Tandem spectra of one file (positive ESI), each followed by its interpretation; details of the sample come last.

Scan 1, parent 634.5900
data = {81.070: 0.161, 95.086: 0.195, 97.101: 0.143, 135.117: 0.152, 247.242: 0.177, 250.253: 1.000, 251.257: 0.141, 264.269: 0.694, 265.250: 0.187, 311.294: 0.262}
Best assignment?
Fragments with one fitting formula: 135.117 C10H15+, 97.101 C7H13+, 95.086 C7H11+, 81.070 C6H9+. No confident formula. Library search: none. Retention 344 s.

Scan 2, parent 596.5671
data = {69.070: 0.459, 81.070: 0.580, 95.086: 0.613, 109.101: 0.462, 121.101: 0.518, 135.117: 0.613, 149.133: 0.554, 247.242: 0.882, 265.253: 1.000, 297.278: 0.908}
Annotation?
Fragments with one fitting formula: 149.133 C11H17+, 135.117 C10H15+, 121.101 C9H13+, 109.101 C8H13+, 95.086 C7H11+, 81.070 C6H9+, 69.070 C5H9+. No confident formula. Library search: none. Retention 382 s.

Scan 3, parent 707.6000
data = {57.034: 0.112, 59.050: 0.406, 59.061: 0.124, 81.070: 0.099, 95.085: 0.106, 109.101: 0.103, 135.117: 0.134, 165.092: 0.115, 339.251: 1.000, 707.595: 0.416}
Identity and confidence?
Fragments with one fitting formula: 165.092 C10H13O2+, 135.117 C10H15+, 109.101 C8H13+, 95.085 C7H11+, 81.070 C6H9+, 59.061 C2H7N2+, 59.050 C3H7O+, 57.034 C3H5O+. No confident formula. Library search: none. Retention 406 s.

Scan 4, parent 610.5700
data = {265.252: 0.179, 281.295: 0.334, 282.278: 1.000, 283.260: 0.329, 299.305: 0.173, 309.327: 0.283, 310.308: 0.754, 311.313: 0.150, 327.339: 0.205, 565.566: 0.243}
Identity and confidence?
No confident formula. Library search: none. Retention 423 s.

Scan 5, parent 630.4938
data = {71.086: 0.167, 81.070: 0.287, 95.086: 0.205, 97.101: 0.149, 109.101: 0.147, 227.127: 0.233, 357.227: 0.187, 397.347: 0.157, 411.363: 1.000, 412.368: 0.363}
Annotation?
Fragments with one fitting formula: 109.101 C8H13+, 97.101 C7H13+, 95.086 C7H11+, 81.070 C6H9+, 71.086 C5H11+. No confident formula. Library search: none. Retention 365 s.

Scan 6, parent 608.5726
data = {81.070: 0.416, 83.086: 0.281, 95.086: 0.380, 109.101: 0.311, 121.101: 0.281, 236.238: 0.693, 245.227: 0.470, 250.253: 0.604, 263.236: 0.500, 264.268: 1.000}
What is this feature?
Fragments with one fitting formula: 121.101 C9H13+, 109.101 C8H13+, 95.086 C7H11+, 83.086 C6H11+, 81.070 C6H9+. Candidate ion formulas, none certain: C37H74N3O3+ 0.28. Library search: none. Retention 362 s.

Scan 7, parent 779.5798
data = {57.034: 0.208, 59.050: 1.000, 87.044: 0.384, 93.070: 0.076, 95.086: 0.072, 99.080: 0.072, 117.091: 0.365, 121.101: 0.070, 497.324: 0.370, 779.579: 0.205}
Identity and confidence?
Fragments with one fitting formula: 121.101 C9H13+, 95.086 C7H11+, 93.070 C7H9+, 87.044 C4H7O2+, 59.050 C3H7O+, 57.034 C3H5O+. No confident formula. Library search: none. Retention 387 s.

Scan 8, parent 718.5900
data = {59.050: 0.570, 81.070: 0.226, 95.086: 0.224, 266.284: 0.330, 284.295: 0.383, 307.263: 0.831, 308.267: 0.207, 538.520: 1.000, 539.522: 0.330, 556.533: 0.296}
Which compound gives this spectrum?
Fragments with one fitting formula: 95.086 C7H11+, 81.070 C6H9+, 59.050 C3H7O+. Candidate ion formulas, none certain: C44H81NO4P+ 0.14. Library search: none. Retention 377 s.

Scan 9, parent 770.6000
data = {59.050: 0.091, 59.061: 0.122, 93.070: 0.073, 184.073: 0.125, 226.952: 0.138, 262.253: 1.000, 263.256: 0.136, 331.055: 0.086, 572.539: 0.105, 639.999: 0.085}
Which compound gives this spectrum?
Fragments with one fitting formula: 93.070 C7H9+, 59.061 C2H7N2+, 59.050 C3H7O+. No confident formula. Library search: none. Retention 412 s.

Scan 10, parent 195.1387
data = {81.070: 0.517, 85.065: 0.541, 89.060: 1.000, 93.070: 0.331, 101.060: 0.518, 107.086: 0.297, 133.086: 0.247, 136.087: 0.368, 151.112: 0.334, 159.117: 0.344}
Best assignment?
Mass differences fit 2 H2O to 159.117. Likely formula C12H18O2 ([M+H]+, ion C12H19O2+). Retention 357 s.

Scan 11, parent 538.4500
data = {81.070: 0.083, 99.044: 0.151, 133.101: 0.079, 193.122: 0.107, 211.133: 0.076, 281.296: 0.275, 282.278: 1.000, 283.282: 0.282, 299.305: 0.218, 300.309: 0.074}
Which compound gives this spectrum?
Tentative composition C32H60NO5+. Another ion of the same compound would help confirm this. Retention 357 s.

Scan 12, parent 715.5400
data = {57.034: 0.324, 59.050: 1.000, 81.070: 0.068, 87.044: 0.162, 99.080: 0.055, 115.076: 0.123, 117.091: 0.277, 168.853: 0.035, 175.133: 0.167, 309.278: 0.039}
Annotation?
Fragments with one fitting formula: 115.076 C6H11O2+, 87.044 C4H7O2+, 81.070 C6H9+, 59.050 C3H7O+, 57.034 C3H5O+. Candidate ion formulas, none certain: C39H76N2O7P+ 0.27; C40H75O10+ 0.11. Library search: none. Retention 403 s.

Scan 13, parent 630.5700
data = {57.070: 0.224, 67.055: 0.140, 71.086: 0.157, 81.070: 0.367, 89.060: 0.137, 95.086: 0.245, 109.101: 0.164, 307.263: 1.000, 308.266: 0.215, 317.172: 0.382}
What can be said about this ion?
Fragments with one fitting formula: 109.101 C8H13+, 95.086 C7H11+, 89.060 C4H9O2+, 81.070 C6H9+, 71.086 C5H11+, 67.055 C5H7+, 57.070 C4H9+. No confident formula. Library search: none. Retention 386 s.

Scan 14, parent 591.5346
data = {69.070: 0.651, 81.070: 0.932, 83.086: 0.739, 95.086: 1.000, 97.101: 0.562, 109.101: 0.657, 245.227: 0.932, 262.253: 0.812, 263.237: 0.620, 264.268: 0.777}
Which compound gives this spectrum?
Tentative composition C38H71O4+. Another ion of the same compound would help confirm this. Retention 346 s.

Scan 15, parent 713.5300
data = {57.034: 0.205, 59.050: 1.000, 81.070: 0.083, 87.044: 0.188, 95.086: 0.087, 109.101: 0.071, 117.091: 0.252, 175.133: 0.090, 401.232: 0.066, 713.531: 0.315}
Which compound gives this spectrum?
Fragments with one fitting formula: 117.091 C6H13O2+, 109.101 C8H13+, 95.086 C7H11+, 87.044 C4H7O2+, 81.070 C6H9+, 59.050 C3H7O+, 57.034 C3H5O+. Candidate ion formulas, none certain: C39H73N2O9+ 0.21. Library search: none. Retention 405 s.

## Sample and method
Sample origin: Homo sapiens
MS platform: Q Exactive
Study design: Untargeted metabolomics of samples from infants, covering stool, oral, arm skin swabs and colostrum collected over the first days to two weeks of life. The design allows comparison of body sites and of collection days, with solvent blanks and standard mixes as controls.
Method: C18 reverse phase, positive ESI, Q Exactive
Time: day 5
Material: feces
Extract: ethanol-water (9:1)
